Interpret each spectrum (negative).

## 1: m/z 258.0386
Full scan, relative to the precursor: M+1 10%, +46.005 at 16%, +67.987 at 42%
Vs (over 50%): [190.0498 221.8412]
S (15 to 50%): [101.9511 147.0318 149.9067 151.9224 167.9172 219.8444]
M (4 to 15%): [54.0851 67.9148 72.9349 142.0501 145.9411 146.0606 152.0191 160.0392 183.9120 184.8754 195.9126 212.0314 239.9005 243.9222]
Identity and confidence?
Precursor loses CH2O2 to 212.0314. Composition C11H9NNaO5-; not identified further. This ion alone may not settle the call. Some main peaks are unassigned, so the spectrum may be mixed. tR 361 s. CE 35.

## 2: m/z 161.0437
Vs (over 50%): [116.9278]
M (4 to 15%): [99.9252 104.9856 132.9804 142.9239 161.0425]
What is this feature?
Best ion formula, uncertain: C9H6NO2-. What was isolated is the M+1 isotope of that ion. The spectrum may be mixed. tR 361 s. CE 35.

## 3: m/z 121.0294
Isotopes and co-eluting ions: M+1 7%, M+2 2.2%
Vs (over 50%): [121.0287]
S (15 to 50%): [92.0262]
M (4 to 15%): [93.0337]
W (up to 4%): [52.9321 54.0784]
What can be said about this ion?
Precursor loses CO to 93.0337. [M-H]- of C7H6O2; a weak lead is 4-hydroxybenzaldehyde, O=Cc1ccc(O)cc1 or something close to it. Class: Organooxygen compounds. tR 362 s. CE 35.
Candidates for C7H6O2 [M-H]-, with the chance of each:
0.47 4-hydroxybenzaldehyde, O=Cc1ccc(O)cc1
0.14 3-Hydroxybenzaldehyde, O=Cc1cccc(O)c1
0.12 2-Hydroxybenzaldehyde, O=Cc1ccccc1O
0.27 not listed

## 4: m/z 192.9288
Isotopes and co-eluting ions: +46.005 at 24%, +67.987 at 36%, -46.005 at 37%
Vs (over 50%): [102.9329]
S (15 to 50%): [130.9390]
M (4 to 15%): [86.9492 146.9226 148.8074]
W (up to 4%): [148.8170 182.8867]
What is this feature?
Likely inorganic or metal-containing ion. tR 363 s. CE 35.

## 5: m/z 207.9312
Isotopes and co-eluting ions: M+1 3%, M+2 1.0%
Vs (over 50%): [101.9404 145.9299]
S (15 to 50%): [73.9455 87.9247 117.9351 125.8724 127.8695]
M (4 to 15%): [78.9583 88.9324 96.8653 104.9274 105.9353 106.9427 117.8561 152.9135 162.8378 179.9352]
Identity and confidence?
Likely inorganic or metal-containing ion. tR 364 s. CE 35.

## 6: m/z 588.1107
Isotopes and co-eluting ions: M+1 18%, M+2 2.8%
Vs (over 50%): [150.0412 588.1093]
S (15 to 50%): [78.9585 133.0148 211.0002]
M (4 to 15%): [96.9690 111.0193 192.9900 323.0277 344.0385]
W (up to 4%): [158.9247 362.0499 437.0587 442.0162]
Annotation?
Ion C19H23N7O13P-, likely [M-H]- of C19H24N7O13P; structure open. Class: Purine nucleotides. tR 364 s. CE 35.
Candidates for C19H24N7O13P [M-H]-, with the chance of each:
0.30 Nc1nc2c(ncn2C2OC(CO)C(OP(=O)(O)OCC3OC(n4ccc(=O)[nH]c4=O)C(O)C3O)C2O)c(=O)[nH]1
0.09 Nc1nc2c(ncn2C2OC(COP(=O)(O)OC3C(CO)OC(n4ccc(=O)[nH]c4=O)C3O)C(O)C2O)c(=O)[nH]1
0.07 N=c1nc(O)c2ncn(C3OC(COP(=O)(O)OC4C(O)C(CO)OC4n4ccc(O)nc4=O)C(O)C3O)c2[nH]1
0.54 not listed

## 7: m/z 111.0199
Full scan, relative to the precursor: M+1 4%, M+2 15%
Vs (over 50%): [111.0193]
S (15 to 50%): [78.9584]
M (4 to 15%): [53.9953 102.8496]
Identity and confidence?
Best ion formula, uncertain: C4H3N2O2-. tR 364 s. CE 35.

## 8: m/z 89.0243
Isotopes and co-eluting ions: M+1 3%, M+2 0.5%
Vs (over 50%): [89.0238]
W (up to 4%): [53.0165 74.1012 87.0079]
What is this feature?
Best ion formula, uncertain: C3H5O3-. tR 365 s. CE 35.

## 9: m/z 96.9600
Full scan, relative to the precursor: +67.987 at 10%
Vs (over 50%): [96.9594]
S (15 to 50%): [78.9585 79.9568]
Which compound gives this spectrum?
Composition HO4S-; not identified further. Possibly formed in the source. tR 365 s. CE 35.

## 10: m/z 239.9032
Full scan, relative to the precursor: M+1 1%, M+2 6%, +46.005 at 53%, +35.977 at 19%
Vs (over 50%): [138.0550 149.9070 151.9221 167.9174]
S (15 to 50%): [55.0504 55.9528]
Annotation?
Reads as iron adduct ion (FeC3H4O7S-). tR 367 s. CE 35.

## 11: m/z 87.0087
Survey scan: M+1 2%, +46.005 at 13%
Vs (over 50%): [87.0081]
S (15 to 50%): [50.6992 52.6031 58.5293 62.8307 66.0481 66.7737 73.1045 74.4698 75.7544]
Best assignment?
Composition C3H3O3-; not identified further. Possibly formed in the source. Some main peaks are unassigned, so the spectrum may be mixed. tR 368 s. CE 35.

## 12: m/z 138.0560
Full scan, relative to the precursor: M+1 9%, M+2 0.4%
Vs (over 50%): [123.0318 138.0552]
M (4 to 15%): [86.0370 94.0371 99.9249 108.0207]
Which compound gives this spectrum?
Best ion formula, uncertain: C7H8NO2-. tR 369 s. CE 35.

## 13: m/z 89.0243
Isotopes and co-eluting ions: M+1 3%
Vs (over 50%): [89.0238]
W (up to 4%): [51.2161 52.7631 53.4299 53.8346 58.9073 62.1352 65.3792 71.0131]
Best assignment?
Precursor loses H2O to 71.0131. Composition C3H5O3-; not identified further. This scan alone may not settle the call. tR 370 s. CE 35.

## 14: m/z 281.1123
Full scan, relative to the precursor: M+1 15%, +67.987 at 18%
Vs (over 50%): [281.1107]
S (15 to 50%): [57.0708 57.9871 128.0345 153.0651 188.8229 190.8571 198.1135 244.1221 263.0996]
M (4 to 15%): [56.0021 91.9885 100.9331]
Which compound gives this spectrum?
Precursor loses H2O to 263.0996. [M+Na-2H]- of C11H20N2O5; a weak lead is gamma-Glutamylleucine, CC(C)CC(NC(=O)CCC(N)C(=O)O)C(=O)O or something close to it. Class: Carboxylic acids and derivatives. This ion alone may not settle the call. tR 371 s. CE 35.

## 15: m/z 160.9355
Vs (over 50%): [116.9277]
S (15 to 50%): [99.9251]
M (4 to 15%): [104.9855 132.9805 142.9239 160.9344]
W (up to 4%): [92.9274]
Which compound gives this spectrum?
Likely inorganic or metal-containing ion. The spectrum may be mixed. tR 373 s. CE 35.

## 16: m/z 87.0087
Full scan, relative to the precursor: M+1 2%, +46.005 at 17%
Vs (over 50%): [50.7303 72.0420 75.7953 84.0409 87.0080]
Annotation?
Composition C3H3O3-; not identified further. Possibly formed in the source. Some main peaks are unassigned, so the spectrum may be mixed. tR 373 s. CE 35.

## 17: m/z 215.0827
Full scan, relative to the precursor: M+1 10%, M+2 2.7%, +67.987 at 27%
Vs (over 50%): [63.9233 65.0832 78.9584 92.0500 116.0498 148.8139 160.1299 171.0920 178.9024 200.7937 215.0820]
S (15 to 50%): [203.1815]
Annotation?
Precursor loses CO2 to 171.0920. Ion C12H11N2O2-, likely [M-H]- of C12H12N2O2; structure open. Some main peaks are unassigned, so the spectrum may be mixed. tR 373 s. CE 35.

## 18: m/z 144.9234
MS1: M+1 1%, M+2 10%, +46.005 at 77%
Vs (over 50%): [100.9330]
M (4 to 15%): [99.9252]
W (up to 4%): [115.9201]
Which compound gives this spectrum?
Likely inorganic or metal-containing ion. tR 374 s. CE 35.

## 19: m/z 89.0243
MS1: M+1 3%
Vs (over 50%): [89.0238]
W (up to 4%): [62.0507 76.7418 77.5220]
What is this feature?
Composition C3H5O3-; not identified further. This scan alone may not settle the call. tR 375 s. CE 35.

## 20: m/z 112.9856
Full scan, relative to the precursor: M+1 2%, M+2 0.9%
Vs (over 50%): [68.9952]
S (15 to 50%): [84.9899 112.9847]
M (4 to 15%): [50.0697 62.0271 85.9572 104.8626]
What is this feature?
Precursor loses CO to 84.9899, CO2 to 68.9952. Composition C2F3O2-; not identified further. This scan alone may not settle the call. tR 375 s. CE 35.

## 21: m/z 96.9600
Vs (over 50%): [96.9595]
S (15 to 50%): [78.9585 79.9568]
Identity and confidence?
Composition HO4S-; not identified further. Possibly formed in the source. tR 376 s. CE 35.

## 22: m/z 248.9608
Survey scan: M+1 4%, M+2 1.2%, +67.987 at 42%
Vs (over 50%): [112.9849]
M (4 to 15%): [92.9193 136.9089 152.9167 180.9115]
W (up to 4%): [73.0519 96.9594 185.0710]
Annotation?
Likely inorganic or metal-containing ion. This scan alone may not settle the call. tR 376 s. CE 35.

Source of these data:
Source: Homo sapiens
MS platform: Thermo Fusion Tribrid Orbitrap
Study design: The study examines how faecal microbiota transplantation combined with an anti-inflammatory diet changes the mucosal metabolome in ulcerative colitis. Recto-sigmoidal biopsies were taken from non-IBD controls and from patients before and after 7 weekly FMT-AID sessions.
Clinical group: ulcerative colitis
Material: colon biopsy
Treatment: before FMT-AID
This injection: chromatography: Reversed phase; ACQUITY UPLC CSH C18 (100 x 1 mm, 1.7 um); sample source: Biopsy
Data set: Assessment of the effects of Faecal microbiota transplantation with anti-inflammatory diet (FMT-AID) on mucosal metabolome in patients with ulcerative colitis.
